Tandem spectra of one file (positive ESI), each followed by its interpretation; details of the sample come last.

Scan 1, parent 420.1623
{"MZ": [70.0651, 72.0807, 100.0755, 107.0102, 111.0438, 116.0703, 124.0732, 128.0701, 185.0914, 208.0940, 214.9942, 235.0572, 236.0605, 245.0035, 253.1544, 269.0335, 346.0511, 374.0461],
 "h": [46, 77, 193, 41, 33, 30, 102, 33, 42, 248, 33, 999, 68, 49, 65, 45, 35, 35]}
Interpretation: By mass alone: 100.0755 C5H10NO+, 72.0807 C4H10N+. RT 170 s.

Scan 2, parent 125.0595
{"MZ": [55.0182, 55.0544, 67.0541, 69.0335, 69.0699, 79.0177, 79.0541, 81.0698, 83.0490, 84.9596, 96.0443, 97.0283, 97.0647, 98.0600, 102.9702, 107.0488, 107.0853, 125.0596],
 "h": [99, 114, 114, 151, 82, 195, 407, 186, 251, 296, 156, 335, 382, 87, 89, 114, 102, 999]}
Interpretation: Losses from the precursor: CO to 97.0647, C2H4 to 97.0283, C2H2O to 83.0490, CH2O2 to 79.0541. By mass alone: 107.0488 C7H7O+, 97.0647 C6H9O+, 97.0283 C5H5O2+, 96.0443 C5H6NO+, 83.0490 C5H7O+, 81.0698 C6H9+, 79.0541 C6H7+, 79.0177 C5H3O+, 69.0699 C5H9+, 69.0335 C4H5O+, 67.0541 C5H7+, 55.0544 C4H7+, 55.0182 C3H3O+. RT 170 s.

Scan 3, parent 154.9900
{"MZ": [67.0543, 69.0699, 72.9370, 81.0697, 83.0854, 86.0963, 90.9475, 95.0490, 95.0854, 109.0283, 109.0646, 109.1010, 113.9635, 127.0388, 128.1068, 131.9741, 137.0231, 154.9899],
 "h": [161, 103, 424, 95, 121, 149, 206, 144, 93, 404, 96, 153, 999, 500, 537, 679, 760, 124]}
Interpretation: Probably not a sample metabolite as such: iron adduct ion, FeC4H7N2O+. Confidence 0.93. RT 172 s.

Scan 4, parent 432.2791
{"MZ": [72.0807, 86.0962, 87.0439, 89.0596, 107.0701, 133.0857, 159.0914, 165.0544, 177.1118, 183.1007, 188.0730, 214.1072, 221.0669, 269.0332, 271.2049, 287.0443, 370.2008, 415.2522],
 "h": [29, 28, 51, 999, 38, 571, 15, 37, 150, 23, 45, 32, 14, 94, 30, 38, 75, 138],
 "assignment": ["", "", "C4H7O2+", "C4H9O2+ from *CCOCCO", "", "C6H13O3+ from *CCOCCOCCO", "", "", "C8H17O4+ from *CCOCCOCCOCCO", "", "", "", "", "", "", "", "", "C18H39O10+ loss of NH3"]}
Interpretation: Likely Nonaethylene glycol, OCCOCCOCCOCCOCCOCCOCCOCCOCCO (C18H38O10, [M+NH4]+). Class: Organooxygen compounds. Confidence 0.85. RT 173 s.
Chance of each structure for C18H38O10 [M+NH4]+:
- Nonaethylene glycol, OCCOCCOCCOCCOCCOCCOCCOCCOCCO, p=0.85
- not listed, p=0.15

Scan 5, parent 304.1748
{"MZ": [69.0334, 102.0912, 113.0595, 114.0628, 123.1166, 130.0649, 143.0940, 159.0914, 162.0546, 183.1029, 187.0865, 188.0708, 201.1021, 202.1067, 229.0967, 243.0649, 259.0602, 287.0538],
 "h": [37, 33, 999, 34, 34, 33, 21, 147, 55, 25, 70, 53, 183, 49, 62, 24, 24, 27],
 "assignment": ["", "", "C6H9O2+", "", "", "", "", "", "C9H8NO2+", "", "", "C11H10NO2+", "", "", "", "", "", ""]}
Interpretation: Ion formula probably C14H26NO6+. Confidence 0.89. RT 173 s.

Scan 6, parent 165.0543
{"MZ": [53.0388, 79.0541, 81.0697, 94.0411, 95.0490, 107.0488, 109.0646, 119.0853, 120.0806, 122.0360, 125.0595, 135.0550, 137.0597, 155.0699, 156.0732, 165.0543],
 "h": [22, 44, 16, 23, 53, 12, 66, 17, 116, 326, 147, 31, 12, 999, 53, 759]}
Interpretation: By mass alone: 125.0595 C7H9O2+, 109.0646 C7H9O+, 95.0490 C6H7O+. RT 174 s.

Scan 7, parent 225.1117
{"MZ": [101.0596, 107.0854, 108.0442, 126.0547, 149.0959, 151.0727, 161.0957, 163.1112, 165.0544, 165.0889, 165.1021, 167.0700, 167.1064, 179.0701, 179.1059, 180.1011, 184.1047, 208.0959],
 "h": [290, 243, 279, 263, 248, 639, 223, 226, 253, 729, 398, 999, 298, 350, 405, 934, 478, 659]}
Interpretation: Losses from the precursor: CH2O2 to 179.1059, C2H6O to 179.0701, CH2O2 + H2O to 161.0957. By mass alone: 165.1021 C9H13N2O+, 163.1112 C11H15O+, 149.0959 C10H13O+, 107.0854 C8H11+, 101.0596 C5H9O2+. RT 174 s.

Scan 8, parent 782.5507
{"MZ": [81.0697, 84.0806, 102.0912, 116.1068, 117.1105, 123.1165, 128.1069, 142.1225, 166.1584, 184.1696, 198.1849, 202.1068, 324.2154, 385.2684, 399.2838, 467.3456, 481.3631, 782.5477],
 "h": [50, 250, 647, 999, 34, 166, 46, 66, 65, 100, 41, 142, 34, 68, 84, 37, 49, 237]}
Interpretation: By mass alone: 166.1584 C11H20N+, 142.1225 C8H16NO+, 123.1165 C9H15+, 116.1068 C6H14NO+, 102.0912 C5H12NO+, 84.0806 C5H10N+. Often a marker: 84.0806 (lysine or pipecolate immonium); isomers are possible. RT 174 s.

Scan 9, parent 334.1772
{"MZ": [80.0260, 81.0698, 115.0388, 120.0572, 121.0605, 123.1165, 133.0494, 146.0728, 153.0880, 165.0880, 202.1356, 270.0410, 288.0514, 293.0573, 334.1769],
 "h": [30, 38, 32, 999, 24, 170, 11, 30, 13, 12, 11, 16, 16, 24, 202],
 "assignment": ["", "", "", "C5H11ClN+", "", "C9H15+", "", "", "", "", "", "", "", "", "C16H29ClNO4+ (precursor)"]}
Interpretation: Ion C16H29ClNO4+, likely [M+H]+ of C16H28ClNO4; structure open. Confidence 0.77. RT 175 s.
Chance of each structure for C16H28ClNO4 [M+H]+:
- CC1(C)CC(OC(=O)CCCC(=O)O)CC(C)(C)N1CCCl (in silico), p=0.14
- not listed, p=0.86

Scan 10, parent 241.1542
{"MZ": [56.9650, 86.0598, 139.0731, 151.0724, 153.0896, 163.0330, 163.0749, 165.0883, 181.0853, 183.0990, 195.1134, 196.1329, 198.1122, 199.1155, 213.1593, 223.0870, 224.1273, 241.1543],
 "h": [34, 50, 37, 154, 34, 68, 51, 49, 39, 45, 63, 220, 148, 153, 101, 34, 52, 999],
 "assignment": ["", "C4H8NO+", "", "", "", "", "C10H11O2+ loss of C2H10N2O", "", "C10H13O3+ loss of C2H8N2", "", "C10H15N2O2+ loss of C2H6O", "C11H18NO2+ loss of CH3NO", "C10H16NO3+ loss of C2H5N", "", "C11H21N2O2+ loss of CO", "", "C12H18NO3+ loss of NH3", "C12H21N2O3+ (precursor)"]}
Interpretation: Ion formula probably C12H21N2O3+. Confidence 0.77. RT 175 s.
Chance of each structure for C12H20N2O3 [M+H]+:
- CC(C)CC1C(=O)N2CC(O)CC2C(=O)N1C, p=0.10
- CC(C)CCC1NC(=O)C2CC(O)CN2C1=O, p=0.04
- not listed, p=0.86

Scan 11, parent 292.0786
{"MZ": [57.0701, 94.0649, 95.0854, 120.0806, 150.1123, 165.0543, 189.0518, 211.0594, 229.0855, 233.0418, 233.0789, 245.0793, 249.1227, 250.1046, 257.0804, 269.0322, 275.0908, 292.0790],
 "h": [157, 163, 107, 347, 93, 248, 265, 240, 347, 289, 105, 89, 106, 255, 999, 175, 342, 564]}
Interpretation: Ion formula probably C12H15NNaO6+. This ion alone may not settle the call. RT 176 s.

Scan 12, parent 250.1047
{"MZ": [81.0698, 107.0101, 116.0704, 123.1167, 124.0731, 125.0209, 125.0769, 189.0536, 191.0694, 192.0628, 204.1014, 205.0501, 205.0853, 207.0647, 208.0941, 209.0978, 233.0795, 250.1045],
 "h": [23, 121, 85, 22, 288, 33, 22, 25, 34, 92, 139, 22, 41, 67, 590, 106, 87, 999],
 "assignment": ["", "C4H4NaO2+", "C5H10NO2+", "", "C5H11NNaO+", "C4H6NaO3+", "", "", "C11H11O3+ loss of H6NNaO", "C8H11NNaO3+ loss of C3H6O", "", "", "", "", "C9H15NNaO3+ loss of C2H2O", "", "", "C11H17NNaO4+ (precursor)"]}
Interpretation: Ion C11H17NNaO4+, likely [M+Na]+ of C11H17NO4; structure open. Confidence 0.80. RT 176 s.

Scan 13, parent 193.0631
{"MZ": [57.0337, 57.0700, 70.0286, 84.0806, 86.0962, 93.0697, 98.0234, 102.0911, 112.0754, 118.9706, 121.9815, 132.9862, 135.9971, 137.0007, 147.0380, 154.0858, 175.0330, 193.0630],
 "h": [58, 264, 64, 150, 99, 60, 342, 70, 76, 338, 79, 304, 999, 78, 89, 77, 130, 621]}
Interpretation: By mass alone: 112.0754 C6H10NO+, 102.0911 C5H12NO+, 86.0962 C5H12N+, 84.0806 C5H10N+, 70.0286 C3H4NO+, 57.0700 C4H9+, 57.0337 C3H5O+. Often a marker: 84.0806 (lysine or pipecolate immonium); isomers are possible. RT 177 s.

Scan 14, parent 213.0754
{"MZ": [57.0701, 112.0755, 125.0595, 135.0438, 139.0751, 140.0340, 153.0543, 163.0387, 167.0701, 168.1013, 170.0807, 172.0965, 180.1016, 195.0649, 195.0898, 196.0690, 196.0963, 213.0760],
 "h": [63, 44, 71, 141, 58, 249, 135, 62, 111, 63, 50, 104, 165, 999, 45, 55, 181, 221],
 "assignment": ["C4H9+", "", "C7H9O2+ loss of C3H4O3", "C8H7O2+ loss of C2H6O3", "C8H11O2+ loss of C2H2O3", "", "C8H9O3+ loss of C2H4O2", "C9H7O3+ loss of CH6O2", "C9H11O3+ loss of CH2O2", "", "", "", "", "C10H11O4+ loss of H2O", "", "", "", "C10H13O5+ (precursor)"]}
Interpretation: Ion C10H13O5+, likely [M+H]+ of C10H12O5; structure open. This scan alone may not settle the call. Confidence 0.90. RT 178 s.

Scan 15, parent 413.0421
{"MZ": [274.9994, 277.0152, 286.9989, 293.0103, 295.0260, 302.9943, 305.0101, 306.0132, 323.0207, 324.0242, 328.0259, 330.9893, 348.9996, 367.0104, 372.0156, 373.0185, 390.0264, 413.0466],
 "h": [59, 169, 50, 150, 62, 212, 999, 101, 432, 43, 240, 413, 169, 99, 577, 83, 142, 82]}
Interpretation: Probably not a sample metabolite as such: iron adduct ion, FeC18H17N2O6+. Confidence 0.66. RT 178 s.

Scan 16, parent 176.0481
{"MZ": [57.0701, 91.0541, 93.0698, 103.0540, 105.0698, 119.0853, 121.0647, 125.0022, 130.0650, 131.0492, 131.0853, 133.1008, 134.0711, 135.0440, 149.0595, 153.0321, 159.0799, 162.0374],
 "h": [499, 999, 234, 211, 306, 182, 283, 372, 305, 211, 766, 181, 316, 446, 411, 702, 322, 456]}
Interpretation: By mass alone: 103.0540 C8H7+, 93.0698 C7H9+, 57.0701 C4H9+. RT 178 s.

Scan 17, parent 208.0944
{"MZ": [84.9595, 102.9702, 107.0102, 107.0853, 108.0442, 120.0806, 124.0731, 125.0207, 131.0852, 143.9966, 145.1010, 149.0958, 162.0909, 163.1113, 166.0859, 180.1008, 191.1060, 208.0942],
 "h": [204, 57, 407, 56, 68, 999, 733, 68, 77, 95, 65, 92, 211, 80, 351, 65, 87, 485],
 "assignment": ["", "", "C4H4NaO2+", "C8H11+", "C6H6NO+", "C8H10N+ loss of CH5NaO3", "C5H11NNaO+ loss of C4H4O2", "C4H6NaO3+ loss of C5H9N", "", "", "", "", "", "", "C9H12NO2+ loss of H3NaO", "", "", "C9H15NNaO3+ (precursor)"]}
Interpretation: Ion formula probably C9H15NNaO3+. This spectrum alone may not be enough to confirm it. Confidence 0.83. RT 178 s.

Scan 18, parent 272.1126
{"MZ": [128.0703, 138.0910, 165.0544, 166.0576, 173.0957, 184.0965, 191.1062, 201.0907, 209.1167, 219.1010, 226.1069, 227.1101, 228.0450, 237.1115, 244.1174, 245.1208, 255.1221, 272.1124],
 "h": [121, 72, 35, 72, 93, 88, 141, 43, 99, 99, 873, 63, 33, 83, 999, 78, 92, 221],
 "assignment": ["C6H10NO2+", "C8H12NO+", "", "", "", "C9H14NO3+ loss of C3H4O3", "", "", "", "", "C11H16NO4+ loss of CH2O2", "", "", "", "C11H18NO5+ loss of CO", "", "", "C12H18NO6+ (precursor)"]}
Interpretation: Ion formula probably C12H18NO6+. This scan alone may not settle the call. Confidence 0.86. RT 179 s.

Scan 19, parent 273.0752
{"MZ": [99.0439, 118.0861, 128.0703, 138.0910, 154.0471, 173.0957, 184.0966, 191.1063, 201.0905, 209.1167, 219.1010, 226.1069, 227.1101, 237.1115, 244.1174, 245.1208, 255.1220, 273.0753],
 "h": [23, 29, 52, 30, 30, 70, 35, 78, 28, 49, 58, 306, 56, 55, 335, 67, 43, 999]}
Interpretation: Ion formula probably C15H13O5+. RT 180 s.

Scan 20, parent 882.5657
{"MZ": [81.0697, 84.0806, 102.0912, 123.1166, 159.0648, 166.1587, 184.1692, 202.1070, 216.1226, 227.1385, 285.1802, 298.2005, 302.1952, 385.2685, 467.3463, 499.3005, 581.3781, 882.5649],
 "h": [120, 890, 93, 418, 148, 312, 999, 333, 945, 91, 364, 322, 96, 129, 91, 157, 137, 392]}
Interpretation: By mass alone: 166.1587 C11H20N+, 159.0648 C7H11O4+, 123.1166 C9H15+, 102.0912 C5H12NO+, 84.0806 C5H10N+, 81.0697 C6H9+. Often a marker: 84.0806 (lysine or pipecolate immonium); isomers are possible. RT 181 s.

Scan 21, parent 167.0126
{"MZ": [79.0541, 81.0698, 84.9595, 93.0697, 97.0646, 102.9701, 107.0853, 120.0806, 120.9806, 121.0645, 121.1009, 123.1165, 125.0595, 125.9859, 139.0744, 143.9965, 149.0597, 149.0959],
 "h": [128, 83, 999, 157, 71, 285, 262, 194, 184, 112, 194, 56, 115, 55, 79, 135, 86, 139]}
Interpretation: Probably not a sample metabolite as such: calcium adduct ion, CaC5H7N2O2+. Confidence 0.54. RT 181 s.

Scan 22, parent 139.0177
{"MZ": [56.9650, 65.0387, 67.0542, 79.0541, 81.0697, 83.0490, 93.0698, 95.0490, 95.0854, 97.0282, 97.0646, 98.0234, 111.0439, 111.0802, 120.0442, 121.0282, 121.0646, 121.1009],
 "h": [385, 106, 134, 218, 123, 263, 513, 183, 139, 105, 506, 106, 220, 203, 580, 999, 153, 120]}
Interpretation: By mass alone: 65.0387 C5H5+. RT 181 s.

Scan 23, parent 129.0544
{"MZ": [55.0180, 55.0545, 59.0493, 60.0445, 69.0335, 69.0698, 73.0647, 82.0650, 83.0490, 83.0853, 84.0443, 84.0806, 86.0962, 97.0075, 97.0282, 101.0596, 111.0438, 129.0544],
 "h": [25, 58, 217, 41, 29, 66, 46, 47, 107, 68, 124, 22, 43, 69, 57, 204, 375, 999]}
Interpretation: Losses from the precursor: H2O to 111.0438, CO to 101.0596, CH2O2 to 83.0490, C2H2O3 to 55.0545. By mass alone: 111.0438 C6H7O2+, 101.0596 C5H9O2+, 97.0282 C5H5O2+, 84.0443 C4H6NO+, 83.0490 C5H7O+, 73.0647 C4H9O+, 69.0698 C5H9+, 69.0335 C4H5O+, 60.0445 C2H6NO+, 59.0493 C3H7O+, 55.0545 C4H7+, 55.0180 C3H3O+. Often a marker: 84.0443 (glutamate or glutamine fragment); isomers are possible. RT 181 s.

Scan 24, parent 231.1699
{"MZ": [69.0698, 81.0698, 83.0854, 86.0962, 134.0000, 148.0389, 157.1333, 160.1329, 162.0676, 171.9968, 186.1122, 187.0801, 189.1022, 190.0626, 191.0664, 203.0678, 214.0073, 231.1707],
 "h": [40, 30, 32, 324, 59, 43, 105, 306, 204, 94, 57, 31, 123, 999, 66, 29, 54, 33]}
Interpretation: Ion C11H23N2O3+, likely [M+H]+ of C11H22N2O3; structure open. Much of the strong signal is not assigned to this ion. RT 182 s.

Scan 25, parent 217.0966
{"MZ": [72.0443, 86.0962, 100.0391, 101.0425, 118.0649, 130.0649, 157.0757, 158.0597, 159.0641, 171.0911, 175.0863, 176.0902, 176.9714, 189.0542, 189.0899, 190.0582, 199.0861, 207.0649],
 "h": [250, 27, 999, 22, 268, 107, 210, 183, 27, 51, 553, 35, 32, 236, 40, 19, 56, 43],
 "assignment": ["C3H6NO+", "", "C4H6NO2+ from *C(=O)CNC(C)=O", "", "C8H8N+ from *c1c[nH]c2ccccc12", "C9H8N+ indolylmethyl (quinolinium)", "C10H9N2+ loss of C2H4O2", "C10H8NO+ from *CC(=O)c1c[nH]c2ccccc12", "", "C11H11N2+ loss of CH2O2", "C10H11N2O+ loss of C2H2O", "", "", "", "", "", "C12H11N2O+ loss of H2O", ""]}
Interpretation: Likely N-Acetyl-beta-oxotryptamine, CC(=O)NCC(=O)c1c[nH]c2ccccc12 (C12H12N2O2, [M+H]+). Class: Indoles and derivatives. Confidence 0.70. RT 183 s.
Chance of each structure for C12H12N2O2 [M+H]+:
- N-Acetyl-beta-oxotryptamine, CC(=O)NCC(=O)c1c[nH]c2ccccc12, p=0.70
- N-[(1S)-1-(1H-indol-3-yl)-2-oxoethyl]acetamide, CC(=O)NC(C=O)c1c[nH]c2ccccc12, p=0.04
- not listed, p=0.26

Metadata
Source: Alternaria
MS platform: Q Exactive
Sample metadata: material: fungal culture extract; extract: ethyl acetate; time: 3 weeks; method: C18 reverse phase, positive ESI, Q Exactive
Study: Chemical and Genetic Fungal Diversity
